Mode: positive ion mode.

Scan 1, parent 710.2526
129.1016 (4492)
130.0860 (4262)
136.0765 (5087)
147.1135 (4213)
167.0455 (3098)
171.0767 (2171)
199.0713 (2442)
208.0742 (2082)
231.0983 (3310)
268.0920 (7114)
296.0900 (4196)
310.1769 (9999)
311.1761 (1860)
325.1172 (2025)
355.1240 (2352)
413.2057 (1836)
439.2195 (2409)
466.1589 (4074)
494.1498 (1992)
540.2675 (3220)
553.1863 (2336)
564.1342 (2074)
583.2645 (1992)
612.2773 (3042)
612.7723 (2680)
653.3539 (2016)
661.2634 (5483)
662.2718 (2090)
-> Precursor loses H3PO4 to 612.2773. Observed at 167 s.

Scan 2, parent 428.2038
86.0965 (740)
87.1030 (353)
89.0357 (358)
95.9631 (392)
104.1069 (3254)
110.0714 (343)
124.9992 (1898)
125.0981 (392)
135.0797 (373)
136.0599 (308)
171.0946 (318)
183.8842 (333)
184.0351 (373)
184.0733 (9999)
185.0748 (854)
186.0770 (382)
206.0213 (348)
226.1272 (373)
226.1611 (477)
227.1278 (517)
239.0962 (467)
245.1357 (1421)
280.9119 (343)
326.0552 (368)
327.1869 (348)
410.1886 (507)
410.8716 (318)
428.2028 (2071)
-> Assigned ions: 184.0733 C5H15NO4P+, 124.9992 C2H6O4P+, 104.1069 C5H14NO+, 86.0965 C5H12N+. Tentatively the lipid LPC 9:1;O2 (C17H34NO9P, [M+H]+). Observed at 180 s.

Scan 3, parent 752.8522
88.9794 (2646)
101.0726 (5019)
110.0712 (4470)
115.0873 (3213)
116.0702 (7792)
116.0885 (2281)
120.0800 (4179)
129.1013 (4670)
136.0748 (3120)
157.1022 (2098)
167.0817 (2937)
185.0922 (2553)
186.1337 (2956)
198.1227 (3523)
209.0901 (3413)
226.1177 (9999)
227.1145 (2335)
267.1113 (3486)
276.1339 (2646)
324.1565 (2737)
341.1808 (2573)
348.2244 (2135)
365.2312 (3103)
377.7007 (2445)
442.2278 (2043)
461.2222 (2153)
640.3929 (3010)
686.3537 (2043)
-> Low-mass fragments fit 157.1022 C12H13+, 116.0702 C5H10NO2+, 115.0873 C5H11N2O+, 101.0726 C4H9N2O+. Observed at 180 s.

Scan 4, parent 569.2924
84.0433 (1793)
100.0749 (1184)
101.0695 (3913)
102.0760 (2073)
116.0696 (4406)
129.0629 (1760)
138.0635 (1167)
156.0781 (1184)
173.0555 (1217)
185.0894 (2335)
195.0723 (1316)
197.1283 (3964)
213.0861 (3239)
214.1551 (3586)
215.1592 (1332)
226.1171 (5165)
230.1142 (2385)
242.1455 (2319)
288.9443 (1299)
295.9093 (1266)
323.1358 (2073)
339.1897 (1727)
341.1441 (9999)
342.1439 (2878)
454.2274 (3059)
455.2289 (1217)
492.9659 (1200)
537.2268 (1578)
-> Likely formula C25H40N6O9 ([M+H]+, ion C25H41N6O9+). A better scan would help confirm this. Observed at 174 s.
Chance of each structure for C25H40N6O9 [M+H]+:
  CCC(C)C(NC(=O)C(CCC(N)=O)NC(=O)C1CCCN1C(=O)C(N)CC(=O)O)C(=O)N1CCCC1C(=O)O (in silico) (10%)
  CC(C)CC(NC(=O)C(CCC(N)=O)NC(=O)C1CCCN1C(=O)C(N)CC(=O)O)C(=O)N1CCCC1C(=O)O (in silico) (7%)
  not listed (83%)

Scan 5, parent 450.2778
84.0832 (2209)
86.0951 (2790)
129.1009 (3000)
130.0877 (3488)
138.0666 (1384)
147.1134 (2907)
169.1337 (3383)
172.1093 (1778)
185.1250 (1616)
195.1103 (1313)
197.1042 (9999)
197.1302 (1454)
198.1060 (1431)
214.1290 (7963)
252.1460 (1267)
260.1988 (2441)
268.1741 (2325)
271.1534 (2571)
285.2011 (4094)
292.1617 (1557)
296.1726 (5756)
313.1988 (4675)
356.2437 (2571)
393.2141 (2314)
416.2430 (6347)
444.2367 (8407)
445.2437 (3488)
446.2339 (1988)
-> Low-mass fragments fit 130.0877 C6H12NO2+, 86.0951 C5H12N+. Observed at 168 s.

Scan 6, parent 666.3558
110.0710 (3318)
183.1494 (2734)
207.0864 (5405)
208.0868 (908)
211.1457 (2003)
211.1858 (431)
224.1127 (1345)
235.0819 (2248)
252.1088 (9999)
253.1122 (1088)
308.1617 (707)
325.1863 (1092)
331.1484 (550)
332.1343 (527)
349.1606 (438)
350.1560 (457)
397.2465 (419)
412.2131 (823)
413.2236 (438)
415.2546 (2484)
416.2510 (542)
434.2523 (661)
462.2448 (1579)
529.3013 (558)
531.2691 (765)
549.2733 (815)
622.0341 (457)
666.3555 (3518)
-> Main product ions: 183.1494 C10H19N2O+, 110.0710 C5H8N3+. Likely formula C29H47N9O9 ([M+H]+, ion C29H48N9O9+). Class: Polypeptides. Observed at 163 s.
Chance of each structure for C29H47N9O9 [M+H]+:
  CCC(C)C(NC(=O)C1CCCN1C(=O)C(CC(N)=O)NC(=O)C(N)Cc1cnc[nH]1)C(=O)NC(CO)C(=O)NC(C(=O)O)C(C)C (in silico) (8%)
  CC(C)CC(NC(=O)C1CCCN1C(=O)C(CC(N)=O)NC(=O)C(N)Cc1cnc[nH]1)C(=O)NC(CO)C(=O)NC(C(=O)O)C(C)C (in silico) (5%)
  not listed (87%)

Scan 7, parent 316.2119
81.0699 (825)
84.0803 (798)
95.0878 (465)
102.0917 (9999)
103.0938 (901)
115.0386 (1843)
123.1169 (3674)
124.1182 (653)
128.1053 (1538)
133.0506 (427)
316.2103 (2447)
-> Assigned ions: 123.1169 C9H15+, 115.0386 C5H7O3+, 102.0917 C5H12NO+. Likely formula C16H29NO5 ([M+H]+, ion C16H30NO5+). Class: Fatty Acyls. Observed at 135 s.
Chance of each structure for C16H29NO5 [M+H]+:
  COC(=O)CCC(=O)OCCN1C(C)(C)CC(O)CC1(C)C (11%)
  CC1(C)CC(OC(=O)CCCC(=O)O)CC(C)(C)N1CCO (in silico) (3%)
  COC(=O)CCC(=O)OC1CC(C)(C)N(CCO)C(C)(C)C1 (in silico) (3%)
  not listed (83%)

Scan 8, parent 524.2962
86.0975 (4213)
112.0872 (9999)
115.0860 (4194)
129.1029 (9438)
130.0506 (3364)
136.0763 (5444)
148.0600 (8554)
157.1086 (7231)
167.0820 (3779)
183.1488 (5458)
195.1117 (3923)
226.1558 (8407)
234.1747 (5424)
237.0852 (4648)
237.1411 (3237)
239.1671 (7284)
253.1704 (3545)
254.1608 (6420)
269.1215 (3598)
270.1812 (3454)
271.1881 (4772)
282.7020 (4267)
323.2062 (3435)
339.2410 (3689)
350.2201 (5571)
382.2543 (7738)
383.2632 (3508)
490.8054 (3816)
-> Low-mass fragments fit 115.0860 C5H11N2O+, 86.0975 C5H12N+. Observed at 180 s.

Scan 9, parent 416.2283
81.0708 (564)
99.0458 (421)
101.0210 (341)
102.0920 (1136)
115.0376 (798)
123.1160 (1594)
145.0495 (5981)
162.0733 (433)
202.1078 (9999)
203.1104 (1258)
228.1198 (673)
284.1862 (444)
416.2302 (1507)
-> Fragment formulas: 202.1078 C9H16NO4+, 145.0495 C6H9O4+, 123.1160 C9H15+, 102.0920 C5H12NO+. Likely formula C20H33NO8 ([M+H]+, ion C20H34NO8+). Observed at 178 s.
Chance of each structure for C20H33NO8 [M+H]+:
  COC(=O)CCC(=O)OC1CC(C)(C)N(CCOC(=O)CCC(=O)O)C(C)(C)C1 (in silico) (18%)
  not listed (82%)

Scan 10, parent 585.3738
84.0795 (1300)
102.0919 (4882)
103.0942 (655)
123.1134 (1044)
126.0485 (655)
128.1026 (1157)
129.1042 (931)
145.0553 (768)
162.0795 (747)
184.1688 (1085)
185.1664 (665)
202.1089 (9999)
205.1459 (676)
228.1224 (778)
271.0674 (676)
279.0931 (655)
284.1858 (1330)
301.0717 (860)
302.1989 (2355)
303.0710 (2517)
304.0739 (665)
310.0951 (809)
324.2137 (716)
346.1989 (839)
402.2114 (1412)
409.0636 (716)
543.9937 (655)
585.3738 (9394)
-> Ion formula probably C30H53N2O9+. A better scan would help confirm this. Observed at 159 s.

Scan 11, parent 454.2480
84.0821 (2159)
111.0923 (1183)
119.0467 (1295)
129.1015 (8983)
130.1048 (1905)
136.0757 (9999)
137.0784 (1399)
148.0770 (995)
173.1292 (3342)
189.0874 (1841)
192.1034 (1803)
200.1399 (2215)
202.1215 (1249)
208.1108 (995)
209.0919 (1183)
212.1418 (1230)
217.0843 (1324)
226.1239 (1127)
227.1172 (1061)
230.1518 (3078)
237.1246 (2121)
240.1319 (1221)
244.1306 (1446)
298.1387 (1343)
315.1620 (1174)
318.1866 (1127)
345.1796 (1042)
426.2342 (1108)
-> Low-mass fragments fit 111.0923 C6H11N2+, 84.0821 C5H10N+. Observed at 151 s.

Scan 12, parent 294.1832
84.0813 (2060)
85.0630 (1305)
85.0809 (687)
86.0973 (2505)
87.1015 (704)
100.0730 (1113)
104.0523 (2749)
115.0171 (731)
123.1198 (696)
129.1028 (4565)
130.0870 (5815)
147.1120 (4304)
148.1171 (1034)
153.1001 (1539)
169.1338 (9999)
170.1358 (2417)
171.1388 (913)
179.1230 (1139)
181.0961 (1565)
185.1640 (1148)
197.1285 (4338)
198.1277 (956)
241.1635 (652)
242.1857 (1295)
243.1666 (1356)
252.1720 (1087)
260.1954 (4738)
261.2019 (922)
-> Precursor loses H2S to 260.1954, C2H2O to 252.1720. Low-mass fragments fit 147.1120 C6H15N2O2+, 86.0973 C5H12N+, 84.0813 C5H10N+. Observed at 164 s.

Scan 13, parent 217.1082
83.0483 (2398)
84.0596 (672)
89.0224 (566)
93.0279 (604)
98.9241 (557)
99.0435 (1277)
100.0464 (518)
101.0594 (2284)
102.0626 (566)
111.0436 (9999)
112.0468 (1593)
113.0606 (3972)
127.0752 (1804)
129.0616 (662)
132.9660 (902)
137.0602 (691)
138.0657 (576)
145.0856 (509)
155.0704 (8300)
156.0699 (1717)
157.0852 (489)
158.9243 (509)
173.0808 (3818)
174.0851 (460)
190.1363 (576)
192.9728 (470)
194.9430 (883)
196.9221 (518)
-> Peaks explained: 155.0704 C8H11O3+, 113.0606 C6H9O2+, 111.0436 C6H7O2+. Tentatively Lactone G (AA-DEG), O=C1CCCCC(=O)OCCOCCO1 or a related isomer (C10H16O5, [M+H]+). Observed at 181 s.
Chance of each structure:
  Lactone G (AA-DEG), O=C1CCCCC(=O)OCCOCCO1 as [M+H]+ (31%)
  bis(2-hydroxyethyl) hexanedioate, O=C(CCCCC(=O)OCCO)OCCO as [M+H-H2O]+ (21%)
  not listed (48%)

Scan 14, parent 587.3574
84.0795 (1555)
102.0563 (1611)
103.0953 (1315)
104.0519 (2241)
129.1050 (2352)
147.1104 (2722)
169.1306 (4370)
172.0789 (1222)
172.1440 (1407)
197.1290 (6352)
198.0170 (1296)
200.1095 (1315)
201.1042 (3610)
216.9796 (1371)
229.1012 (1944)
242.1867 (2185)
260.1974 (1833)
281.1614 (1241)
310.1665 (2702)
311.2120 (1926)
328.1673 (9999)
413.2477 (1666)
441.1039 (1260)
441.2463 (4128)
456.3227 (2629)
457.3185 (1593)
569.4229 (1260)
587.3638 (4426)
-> Assigned ions: 242.1867 C12H24N3O2+, 197.1290 C10H17N2O2+, 104.0519 C4H10NS+. Ion formula probably C27H51N6O6S+. Observed at 165 s.
Chance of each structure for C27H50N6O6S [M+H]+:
  CSCCC(NC(=O)C1CCCN1C(=O)C(N)C(C)C)C(=O)NC(CC(C)C)C(=O)NC(CCCCN)C(=O)O (40%)
  not listed (60%)

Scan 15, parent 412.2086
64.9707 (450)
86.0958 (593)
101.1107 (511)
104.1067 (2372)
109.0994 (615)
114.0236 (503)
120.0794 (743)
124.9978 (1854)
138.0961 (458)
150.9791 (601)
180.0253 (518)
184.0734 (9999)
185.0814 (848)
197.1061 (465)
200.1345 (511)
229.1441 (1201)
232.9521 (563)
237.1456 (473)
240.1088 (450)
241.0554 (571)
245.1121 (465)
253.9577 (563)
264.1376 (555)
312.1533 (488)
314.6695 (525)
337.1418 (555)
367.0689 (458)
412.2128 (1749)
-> Tentatively the lipid LPC 9:1;O (C17H34NO8P, [M+H]+). A better scan would help confirm this. Observed at 185 s.

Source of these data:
Organism or sample type: Homo sapiens
Acquired on: maXis
Method: RPLC positive mode, maXis impact HD
Material: breast milk
Project: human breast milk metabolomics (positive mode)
Keywords: breast milk, prenatal, drugs
